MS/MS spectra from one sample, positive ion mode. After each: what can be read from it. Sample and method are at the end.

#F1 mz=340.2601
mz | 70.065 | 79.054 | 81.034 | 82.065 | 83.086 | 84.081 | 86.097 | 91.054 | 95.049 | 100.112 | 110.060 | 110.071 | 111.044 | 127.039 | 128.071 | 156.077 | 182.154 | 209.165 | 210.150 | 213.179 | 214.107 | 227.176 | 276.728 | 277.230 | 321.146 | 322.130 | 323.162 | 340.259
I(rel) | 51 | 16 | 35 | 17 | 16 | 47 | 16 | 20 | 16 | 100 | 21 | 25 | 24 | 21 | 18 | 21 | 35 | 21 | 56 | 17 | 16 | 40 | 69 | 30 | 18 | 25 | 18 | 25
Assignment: Small ions: 156.077 C6H10N3O2+, 128.071 C6H10NO2+, 127.039 C6H7O3+, 111.044 C6H7O2+, 110.071 C5H8N3+, 110.060 C6H8NO+, 100.112 C6H14N+, 95.049 C6H7O+, 91.054 C7H7+, 86.097 C5H12N+, 84.081 C5H10N+, 83.086 C6H11+, 82.065 C5H8N+, 81.034 C5H5O+, 79.054 C6H7+, 70.065 C4H8N+. Commonly read as 110.071 (histidine immonium), 91.054 (benzyl or tropylium), 86.097 (leucine or isoleucine immonium), though other structures fit. The spectrum may be mixed. It comes off at 7.8 min. Collision energy 53.

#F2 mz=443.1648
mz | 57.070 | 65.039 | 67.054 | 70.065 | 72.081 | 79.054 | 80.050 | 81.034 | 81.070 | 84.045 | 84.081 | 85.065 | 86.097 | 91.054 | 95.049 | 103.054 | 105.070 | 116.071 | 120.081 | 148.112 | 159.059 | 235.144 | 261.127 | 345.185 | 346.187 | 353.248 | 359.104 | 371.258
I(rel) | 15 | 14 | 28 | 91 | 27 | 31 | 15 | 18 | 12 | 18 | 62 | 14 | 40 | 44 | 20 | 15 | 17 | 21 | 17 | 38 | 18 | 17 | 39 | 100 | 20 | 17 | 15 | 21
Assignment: Small ions: 148.112 C10H14N+, 120.081 C8H10N+, 116.071 C5H10NO2+, 105.070 C8H9+, 103.054 C8H7+, 95.049 C6H7O+, 91.054 C7H7+, 86.097 C5H12N+, 85.065 C5H9O+, 84.081 C5H10N+, 84.045 C4H6NO+, 81.070 C6H9+, 81.034 C5H5O+, 80.050 C5H6N+, 79.054 C6H7+, 72.081 C4H10N+, 70.065 C4H8N+, 67.054 C5H7+, 65.039 C5H5+, 57.070 C4H9+. Commonly read as 120.081 (phenylalanine immonium), 91.054 (benzyl or tropylium), 86.097 (leucine or isoleucine immonium), though other structures fit. It comes off at 7.7 min. Collision energy 53.

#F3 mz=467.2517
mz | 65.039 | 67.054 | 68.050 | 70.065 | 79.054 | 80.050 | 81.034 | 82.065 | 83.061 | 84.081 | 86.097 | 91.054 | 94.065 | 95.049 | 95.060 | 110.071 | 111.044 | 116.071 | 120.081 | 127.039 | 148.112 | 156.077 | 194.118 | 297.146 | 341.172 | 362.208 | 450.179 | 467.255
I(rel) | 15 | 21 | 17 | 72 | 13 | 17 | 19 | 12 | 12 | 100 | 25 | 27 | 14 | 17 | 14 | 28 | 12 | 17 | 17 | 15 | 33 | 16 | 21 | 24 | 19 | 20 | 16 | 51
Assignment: Small ions: 156.077 C6H10N3O2+, 148.112 C10H14N+, 127.039 C6H7O3+, 120.081 C8H10N+, 116.071 C5H10NO2+, 111.044 C6H7O2+, 110.071 C5H8N3+, 95.060 C5H7N2+, 95.049 C6H7O+, 94.065 C6H8N+, 91.054 C7H7+, 86.097 C5H12N+, 84.081 C5H10N+, 83.061 C4H7N2+, 82.065 C5H8N+, 81.034 C5H5O+, 80.050 C5H6N+, 79.054 C6H7+, 70.065 C4H8N+, 68.050 C4H6N+, 67.054 C5H7+, 65.039 C5H5+. Commonly read as 120.081 (phenylalanine immonium), 110.071 (histidine immonium), 91.054 (benzyl or tropylium), though other structures fit. Formula candidates: C22H35N4O7+ (score 0.15, explains 96%). The spectrum may be mixed. It comes off at 7.8 min. Collision energy 53.

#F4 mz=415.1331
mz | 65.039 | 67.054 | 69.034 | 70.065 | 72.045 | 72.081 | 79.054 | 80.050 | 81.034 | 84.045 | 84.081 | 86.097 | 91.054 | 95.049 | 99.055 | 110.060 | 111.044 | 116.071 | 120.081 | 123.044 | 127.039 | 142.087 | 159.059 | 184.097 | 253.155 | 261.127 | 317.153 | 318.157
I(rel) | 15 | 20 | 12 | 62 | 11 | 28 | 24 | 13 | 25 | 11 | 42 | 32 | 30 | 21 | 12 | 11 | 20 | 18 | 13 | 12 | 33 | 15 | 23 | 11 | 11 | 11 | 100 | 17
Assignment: Small ions: 142.087 C7H12NO2+, 127.039 C6H7O3+, 123.044 C7H7O2+, 120.081 C8H10N+, 116.071 C5H10NO2+, 111.044 C6H7O2+, 110.060 C6H8NO+, 99.055 C4H7N2O+, 95.049 C6H7O+, 91.054 C7H7+, 86.097 C5H12N+, 84.081 C5H10N+, 84.045 C4H6NO+, 81.034 C5H5O+, 80.050 C5H6N+, 79.054 C6H7+, 72.081 C4H10N+, 72.045 C3H6NO+, 70.065 C4H8N+, 69.034 C4H5O+, 67.054 C5H7+, 65.039 C5H5+. Commonly read as 91.054 (benzyl or tropylium), 86.097 (leucine or isoleucine immonium), 84.081 (lysine or pipecolate immonium), though other structures fit. The spectrum may be mixed. It comes off at 7.8 min. Collision energy 53.

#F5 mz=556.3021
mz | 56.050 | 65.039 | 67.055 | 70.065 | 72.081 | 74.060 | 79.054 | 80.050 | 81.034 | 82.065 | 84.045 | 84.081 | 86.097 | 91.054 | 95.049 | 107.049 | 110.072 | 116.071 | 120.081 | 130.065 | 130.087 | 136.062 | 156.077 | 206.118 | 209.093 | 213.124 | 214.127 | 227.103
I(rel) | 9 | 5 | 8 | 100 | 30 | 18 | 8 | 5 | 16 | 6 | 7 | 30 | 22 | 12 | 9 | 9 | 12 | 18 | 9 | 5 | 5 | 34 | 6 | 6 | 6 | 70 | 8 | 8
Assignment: Small ions: 156.077 C6H10N3O2+, 136.062 C5H6N5+, 130.087 C6H12NO2+, 130.065 C9H8N+, 120.081 C8H10N+, 116.071 C5H10NO2+, 110.072 C5H8N3+, 107.049 C7H7O+, 95.049 C6H7O+, 91.054 C7H7+, 86.097 C5H12N+, 84.081 C5H10N+, 84.045 C4H6NO+, 82.065 C5H8N+, 81.034 C5H5O+, 80.050 C5H6N+, 79.054 C6H7+, 74.060 C3H8NO+, 72.081 C4H10N+, 70.065 C4H8N+, 67.055 C5H7+, 56.050 C3H6N+. Commonly read as 136.062 (protonated adenine), 86.097 (leucine or isoleucine immonium), 84.081 (lysine or pipecolate immonium), though other structures fit. It comes off at 7.7 min. Collision energy 53.

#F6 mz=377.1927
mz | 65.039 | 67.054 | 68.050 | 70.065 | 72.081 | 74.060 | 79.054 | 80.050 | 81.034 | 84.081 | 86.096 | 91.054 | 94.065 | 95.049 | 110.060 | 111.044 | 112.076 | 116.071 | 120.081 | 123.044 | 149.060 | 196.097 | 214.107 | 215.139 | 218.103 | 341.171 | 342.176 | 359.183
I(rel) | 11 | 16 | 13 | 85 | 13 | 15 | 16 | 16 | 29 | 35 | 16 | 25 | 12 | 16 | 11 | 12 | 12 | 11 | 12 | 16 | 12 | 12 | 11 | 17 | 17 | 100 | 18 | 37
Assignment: Ion formula probably C16H29N2O8+. The call may need more than this one scan. It comes off at 7.7 min. Collision energy 53.
Fragment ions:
m/z 65.039 C5H5+
m/z 67.054 C5H7+
m/z 68.050 C4H6N+
m/z 70.065 C4H8N+
m/z 72.081 C4H10N+
m/z 74.060 C3H8NO+
m/z 79.054 C6H7+
m/z 80.050 C5H6N+
m/z 81.034 C5H5O+
m/z 84.081 C5H10N+
m/z 86.096 C5H12N+
m/z 91.054 C7H7+
m/z 94.065 C6H8N+
m/z 95.049 C6H7O+
m/z 110.060 C6H8NO+
m/z 111.044 C6H7O2+
m/z 112.076 C6H10NO+
m/z 116.071 C5H10NO2+
m/z 120.081 C8H10N+
m/z 123.044 C7H7O2+
m/z 149.060 C9H9O2+
m/z 196.097 C10H14NO3+
m/z 214.107 C10H16NO4+
m/z 215.139 C10H19N2O3+
m/z 218.103 C9H16NO5+
m/z 341.171 C16H25N2O6+ (2 H2O lost)
m/z 359.183 C16H27N2O7+ (H2O lost)

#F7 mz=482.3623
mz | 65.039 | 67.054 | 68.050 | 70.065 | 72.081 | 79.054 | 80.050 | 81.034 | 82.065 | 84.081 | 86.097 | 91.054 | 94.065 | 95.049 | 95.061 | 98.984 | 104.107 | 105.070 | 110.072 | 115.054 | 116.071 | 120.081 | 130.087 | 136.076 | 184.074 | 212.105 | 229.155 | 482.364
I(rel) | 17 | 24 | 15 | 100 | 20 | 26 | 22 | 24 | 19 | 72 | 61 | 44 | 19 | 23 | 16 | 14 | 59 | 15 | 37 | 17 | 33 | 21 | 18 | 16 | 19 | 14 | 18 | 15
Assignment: Small ions: 136.076 C8H10NO+, 130.087 C6H12NO2+, 120.081 C8H10N+, 116.071 C5H10NO2+, 115.054 C9H7+, 110.072 C5H8N3+, 105.070 C8H9+, 104.107 C5H14NO+, 95.061 C5H7N2+, 95.049 C6H7O+, 94.065 C6H8N+, 91.054 C7H7+, 86.097 C5H12N+, 84.081 C5H10N+, 82.065 C5H8N+, 81.034 C5H5O+, 80.050 C5H6N+, 79.054 C6H7+, 72.081 C4H10N+, 70.065 C4H8N+, 68.050 C4H6N+, 67.054 C5H7+, 65.039 C5H5+. Commonly read as 136.076 (tyrosine immonium), 120.081 (phenylalanine immonium), 110.072 (histidine immonium), though other structures fit. Formula candidates: C24H53NO6P+ (score 0.29, explains 91%). The spectrum may be mixed. It comes off at 7.7 min. Collision energy 53.

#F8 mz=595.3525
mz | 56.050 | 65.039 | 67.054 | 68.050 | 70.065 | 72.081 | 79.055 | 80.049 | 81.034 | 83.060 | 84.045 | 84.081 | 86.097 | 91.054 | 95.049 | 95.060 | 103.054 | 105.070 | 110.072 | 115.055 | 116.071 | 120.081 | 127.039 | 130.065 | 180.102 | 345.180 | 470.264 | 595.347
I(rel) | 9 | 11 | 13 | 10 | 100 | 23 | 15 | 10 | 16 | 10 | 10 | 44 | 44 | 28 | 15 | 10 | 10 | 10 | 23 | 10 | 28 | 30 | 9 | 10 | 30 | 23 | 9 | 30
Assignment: Small ions: 130.065 C9H8N+, 127.039 C6H7O3+, 120.081 C8H10N+, 116.071 C5H10NO2+, 115.055 C9H7+, 110.072 C5H8N3+, 105.070 C8H9+, 103.054 C8H7+, 95.060 C5H7N2+, 95.049 C6H7O+, 91.054 C7H7+, 86.097 C5H12N+, 84.081 C5H10N+, 84.045 C4H6NO+, 83.060 C4H7N2+, 81.034 C5H5O+, 80.049 C5H6N+, 79.055 C6H7+, 72.081 C4H10N+, 70.065 C4H8N+, 68.050 C4H6N+, 67.054 C5H7+, 65.039 C5H5+, 56.050 C3H6N+. Commonly read as 120.081 (phenylalanine immonium), 110.072 (histidine immonium), 91.054 (benzyl or tropylium), though other structures fit. It comes off at 7.7 min. Collision energy 53.

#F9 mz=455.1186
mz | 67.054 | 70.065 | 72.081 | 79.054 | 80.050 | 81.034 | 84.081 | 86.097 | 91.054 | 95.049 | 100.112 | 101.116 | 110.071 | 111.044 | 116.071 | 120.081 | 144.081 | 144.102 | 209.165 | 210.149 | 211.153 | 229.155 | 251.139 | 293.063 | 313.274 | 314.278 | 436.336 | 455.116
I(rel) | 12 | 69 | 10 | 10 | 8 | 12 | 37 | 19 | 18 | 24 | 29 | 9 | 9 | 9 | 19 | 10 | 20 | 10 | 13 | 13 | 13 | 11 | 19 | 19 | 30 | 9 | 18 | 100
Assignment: Small ions: 144.102 C7H14NO2+, 144.081 C10H10N+, 120.081 C8H10N+, 116.071 C5H10NO2+, 111.044 C6H7O2+, 110.071 C5H8N3+, 100.112 C6H14N+, 95.049 C6H7O+, 91.054 C7H7+, 86.097 C5H12N+, 84.081 C5H10N+, 81.034 C5H5O+, 80.050 C5H6N+, 79.054 C6H7+, 72.081 C4H10N+, 70.065 C4H8N+, 67.054 C5H7+. Commonly read as 91.054 (benzyl or tropylium), 86.097 (leucine or isoleucine immonium), 84.081 (lysine or pipecolate immonium), though other structures fit. The spectrum may be mixed. It comes off at 7.8 min. Collision energy 53.

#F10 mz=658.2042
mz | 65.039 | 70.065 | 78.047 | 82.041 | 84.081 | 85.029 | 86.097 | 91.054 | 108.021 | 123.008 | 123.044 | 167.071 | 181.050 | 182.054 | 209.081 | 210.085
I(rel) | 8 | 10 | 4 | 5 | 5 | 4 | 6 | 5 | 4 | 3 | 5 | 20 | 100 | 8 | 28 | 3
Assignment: Small ions: 167.071 C9H11O3+, 123.044 C7H7O2+, 86.097 C5H12N+, 70.065 C4H8N+, 65.039 C5H5+. Formula candidates: C34H32N3O11+ (score 0.23, explains 100%). It comes off at 7.7 min. Collision energy 53.

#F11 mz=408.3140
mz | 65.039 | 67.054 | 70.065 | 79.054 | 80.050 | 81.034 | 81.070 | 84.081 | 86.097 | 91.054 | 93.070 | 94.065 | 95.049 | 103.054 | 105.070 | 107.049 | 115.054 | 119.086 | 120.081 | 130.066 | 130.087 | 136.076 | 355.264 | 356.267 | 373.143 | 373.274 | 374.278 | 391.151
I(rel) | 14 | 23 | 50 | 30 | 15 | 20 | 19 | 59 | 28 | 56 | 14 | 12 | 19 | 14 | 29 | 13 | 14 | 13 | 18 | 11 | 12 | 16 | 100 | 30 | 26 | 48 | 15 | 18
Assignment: Small ions: 136.076 C8H10NO+, 130.087 C6H12NO2+, 130.066 C9H8N+, 120.081 C8H10N+, 119.086 C9H11+, 115.054 C9H7+, 107.049 C7H7O+, 105.070 C8H9+, 103.054 C8H7+, 95.049 C6H7O+, 94.065 C6H8N+, 93.070 C7H9+, 91.054 C7H7+, 86.097 C5H12N+, 84.081 C5H10N+, 81.070 C6H9+, 81.034 C5H5O+, 80.050 C5H6N+, 79.054 C6H7+, 70.065 C4H8N+, 67.054 C5H7+, 65.039 C5H5+. Commonly read as 136.076 (tyrosine immonium), 120.081 (phenylalanine immonium), 91.054 (benzyl or tropylium), though other structures fit. It comes off at 7.7 min. Collision energy 53.

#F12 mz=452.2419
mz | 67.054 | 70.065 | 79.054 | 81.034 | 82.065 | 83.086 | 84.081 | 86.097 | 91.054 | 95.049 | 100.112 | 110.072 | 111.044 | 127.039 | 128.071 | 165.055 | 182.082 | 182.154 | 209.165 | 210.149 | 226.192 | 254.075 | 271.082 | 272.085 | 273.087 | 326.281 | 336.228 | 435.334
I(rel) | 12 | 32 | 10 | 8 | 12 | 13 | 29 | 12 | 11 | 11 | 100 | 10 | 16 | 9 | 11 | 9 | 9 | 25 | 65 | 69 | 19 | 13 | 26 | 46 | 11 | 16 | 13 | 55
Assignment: Small ions: 128.071 C6H10NO2+, 127.039 C6H7O3+, 111.044 C6H7O2+, 110.072 C5H8N3+, 100.112 C6H14N+, 95.049 C6H7O+, 91.054 C7H7+, 86.097 C5H12N+, 84.081 C5H10N+, 83.086 C6H11+, 82.065 C5H8N+, 81.034 C5H5O+, 79.054 C6H7+, 70.065 C4H8N+, 67.054 C5H7+. Commonly read as 84.081 (lysine or pipecolate immonium), 70.065 (proline immonium), though other structures fit. The spectrum may be mixed. It comes off at 7.8 min. Collision energy 53.

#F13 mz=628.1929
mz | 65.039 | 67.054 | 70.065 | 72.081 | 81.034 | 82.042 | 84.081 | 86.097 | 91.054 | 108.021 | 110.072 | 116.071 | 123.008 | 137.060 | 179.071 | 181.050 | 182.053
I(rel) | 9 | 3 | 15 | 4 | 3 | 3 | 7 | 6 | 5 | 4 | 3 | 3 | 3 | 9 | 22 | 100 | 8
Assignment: Small ions: 137.060 C8H9O2+, 91.054 C7H7+, 86.097 C5H12N+, 84.081 C5H10N+, 70.065 C4H8N+, 65.039 C5H5+. Formula candidates: C33H30N3O10+ (score 0.10, explains 100%). It comes off at 7.8 min. Collision energy 53.

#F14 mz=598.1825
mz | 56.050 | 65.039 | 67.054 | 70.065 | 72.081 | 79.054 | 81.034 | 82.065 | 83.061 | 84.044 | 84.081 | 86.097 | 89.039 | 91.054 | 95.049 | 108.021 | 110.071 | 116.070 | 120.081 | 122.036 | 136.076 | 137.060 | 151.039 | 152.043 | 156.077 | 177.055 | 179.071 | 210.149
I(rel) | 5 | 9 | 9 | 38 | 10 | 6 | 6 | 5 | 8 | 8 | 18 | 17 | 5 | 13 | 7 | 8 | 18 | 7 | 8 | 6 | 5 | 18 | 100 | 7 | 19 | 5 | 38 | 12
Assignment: Small ions: 156.077 C6H10N3O2+, 136.076 C8H10NO+, 120.081 C8H10N+, 116.070 C5H10NO2+, 110.071 C5H8N3+, 95.049 C6H7O+, 91.054 C7H7+, 89.039 C7H5+, 86.097 C5H12N+, 84.081 C5H10N+, 84.044 C4H6NO+, 83.061 C4H7N2+, 82.065 C5H8N+, 81.034 C5H5O+, 79.054 C6H7+, 72.081 C4H10N+, 70.065 C4H8N+, 67.054 C5H7+, 65.039 C5H5+, 56.050 C3H6N+. Commonly read as 110.071 (histidine immonium), 86.097 (leucine or isoleucine immonium), 84.081 (lysine or pipecolate immonium), though other structures fit. Formula candidates: C32H28N3O9+ (score 0.17, explains 100%). It comes off at 7.8 min. Collision energy 53.

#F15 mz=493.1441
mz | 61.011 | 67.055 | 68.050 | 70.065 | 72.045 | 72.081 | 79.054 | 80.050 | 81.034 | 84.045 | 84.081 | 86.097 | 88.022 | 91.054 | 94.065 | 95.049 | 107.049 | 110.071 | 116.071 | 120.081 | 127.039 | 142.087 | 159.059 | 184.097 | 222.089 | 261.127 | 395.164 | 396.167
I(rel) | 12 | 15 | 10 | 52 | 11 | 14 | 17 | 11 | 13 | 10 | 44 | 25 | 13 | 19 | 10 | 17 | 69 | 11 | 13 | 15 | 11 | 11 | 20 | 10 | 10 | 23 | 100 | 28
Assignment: Small ions: 142.087 C7H12NO2+, 127.039 C6H7O3+, 120.081 C8H10N+, 116.071 C5H10NO2+, 110.071 C5H8N3+, 107.049 C7H7O+, 95.049 C6H7O+, 94.065 C6H8N+, 91.054 C7H7+, 86.097 C5H12N+, 84.081 C5H10N+, 84.045 C4H6NO+, 81.034 C5H5O+, 80.050 C5H6N+, 79.054 C6H7+, 72.081 C4H10N+, 72.045 C3H6NO+, 70.065 C4H8N+, 68.050 C4H6N+, 67.055 C5H7+. Commonly read as 91.054 (benzyl or tropylium), 84.081 (lysine or pipecolate immonium), 70.065 (proline immonium), though other structures fit. It comes off at 7.8 min. Collision energy 53.

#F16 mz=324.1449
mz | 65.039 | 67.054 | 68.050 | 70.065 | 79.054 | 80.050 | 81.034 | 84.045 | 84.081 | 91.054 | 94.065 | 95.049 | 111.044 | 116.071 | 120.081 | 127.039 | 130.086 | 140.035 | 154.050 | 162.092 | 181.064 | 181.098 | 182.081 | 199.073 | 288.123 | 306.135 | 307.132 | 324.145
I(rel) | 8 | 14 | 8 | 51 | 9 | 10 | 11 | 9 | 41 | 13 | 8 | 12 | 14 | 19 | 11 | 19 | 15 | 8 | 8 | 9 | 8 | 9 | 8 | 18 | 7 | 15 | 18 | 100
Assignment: Formula candidates: C16H22NO6+ (score 0.95, explains 85%). The first would be C16H21NO6 as [M+H]+. Assuming C16H22NO6+: assigned ions: 306.135 C16H20NO5+, 288.123 C16H18NO4+, 182.081 C9H12NO3+, 162.092 C10H12NO+, 154.050 C7H8NO3+, 140.035 C6H6NO3+, 130.086 C6H12NO2+, 127.039 C6H7O3+, 120.081 C8H10N+, 116.071 C5H10NO2+, 111.044 C6H7O2+, 95.049 C6H7O+, 94.065 C6H8N+, 91.054 C7H7+, 84.081 C5H10N+, 84.045 C4H6NO+, 81.034 C5H5O+, 80.050 C5H6N+, 79.054 C6H7+, 70.065 C4H8N+, 68.050 C4H6N+, 67.054 C5H7+, 65.039 C5H5+. The spectrum may be mixed. It comes off at 7.7 min. Collision energy 53.

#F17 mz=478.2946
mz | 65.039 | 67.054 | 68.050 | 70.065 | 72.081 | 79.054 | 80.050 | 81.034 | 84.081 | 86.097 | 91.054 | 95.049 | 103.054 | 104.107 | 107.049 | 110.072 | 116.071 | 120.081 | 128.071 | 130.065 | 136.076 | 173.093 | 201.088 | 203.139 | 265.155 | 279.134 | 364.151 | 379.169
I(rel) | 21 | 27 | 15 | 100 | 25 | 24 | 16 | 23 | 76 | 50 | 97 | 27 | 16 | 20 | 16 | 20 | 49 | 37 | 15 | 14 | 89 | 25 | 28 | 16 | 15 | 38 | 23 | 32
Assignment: Small ions: 173.093 C7H13N2O3+, 136.076 C8H10NO+, 130.065 C9H8N+, 128.071 C6H10NO2+, 120.081 C8H10N+, 116.071 C5H10NO2+, 110.072 C5H8N3+, 107.049 C7H7O+, 104.107 C5H14NO+, 103.054 C8H7+, 95.049 C6H7O+, 91.054 C7H7+, 86.097 C5H12N+, 84.081 C5H10N+, 81.034 C5H5O+, 80.050 C5H6N+, 79.054 C6H7+, 72.081 C4H10N+, 70.065 C4H8N+, 68.050 C4H6N+, 67.054 C5H7+, 65.039 C5H5+. Commonly read as 136.076 (tyrosine immonium), 120.081 (phenylalanine immonium), 110.072 (histidine immonium), though other structures fit. The spectrum may be mixed. It comes off at 7.7 min. Collision energy 53.

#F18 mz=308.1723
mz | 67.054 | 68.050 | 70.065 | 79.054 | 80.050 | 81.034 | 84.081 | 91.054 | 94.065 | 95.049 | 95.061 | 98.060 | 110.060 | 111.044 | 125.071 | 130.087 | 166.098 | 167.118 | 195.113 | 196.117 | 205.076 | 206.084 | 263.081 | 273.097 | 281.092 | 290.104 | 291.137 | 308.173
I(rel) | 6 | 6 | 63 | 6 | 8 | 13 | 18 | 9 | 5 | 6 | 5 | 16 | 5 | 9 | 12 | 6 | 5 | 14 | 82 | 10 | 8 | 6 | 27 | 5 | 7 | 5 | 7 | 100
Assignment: Small ions: 167.118 C9H15N2O+, 166.098 C8H12N3O+, 130.087 C6H12NO2+, 125.071 C6H9N2O+, 110.060 C6H8NO+, 98.060 C5H8NO+, 95.061 C5H7N2+, 95.049 C6H7O+, 94.065 C6H8N+, 91.054 C7H7+, 84.081 C5H10N+, 81.034 C5H5O+, 80.050 C5H6N+, 79.054 C6H7+, 70.065 C4H8N+, 68.050 C4H6N+, 67.054 C5H7+. Commonly read as 84.081 (lysine or pipecolate immonium), 70.065 (proline immonium), though other structures fit. The spectrum may be mixed. It comes off at 7.8 min. Collision energy 53.

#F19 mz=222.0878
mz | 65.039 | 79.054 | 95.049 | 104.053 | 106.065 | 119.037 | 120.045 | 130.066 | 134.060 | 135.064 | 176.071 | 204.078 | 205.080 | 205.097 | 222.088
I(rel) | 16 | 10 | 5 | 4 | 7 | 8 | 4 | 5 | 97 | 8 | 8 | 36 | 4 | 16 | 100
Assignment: Ion formula probably C10H12N3O3+. The call may need more than this one scan. It comes off at 7.7 min. Collision energy 53.
Fragment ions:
m/z 65.039 C5H5+
m/z 79.054 C6H7+
m/z 95.049 C6H7O+
m/z 106.065 C7H8N+
m/z 120.045 C7H6NO+
m/z 130.066 C9H8N+ (CH4N2O3 lost)
m/z 134.060 C8H8NO+ (C2H4N2O2 lost)
m/z 204.078 C10H10N3O2+ (H2O lost)
m/z 222.088 C10H12N3O3+ precursor

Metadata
Study organism: Mus musculus
Acquired on: Thermo Q Exactive Orbitrap
Study design: Germ-free NOD mice were colonized with stool microbiota from human trial participants who did or did not respond to short-chain fatty acid biotherapy. Stool metabolomes of the pups were compared between mice receiving responder and non-responder microbiota.
Sample: chromatography: HILIC; Merck SeQuant ZIC-pHILIC (150 x 2.1mm,5um); material: Feces
Project: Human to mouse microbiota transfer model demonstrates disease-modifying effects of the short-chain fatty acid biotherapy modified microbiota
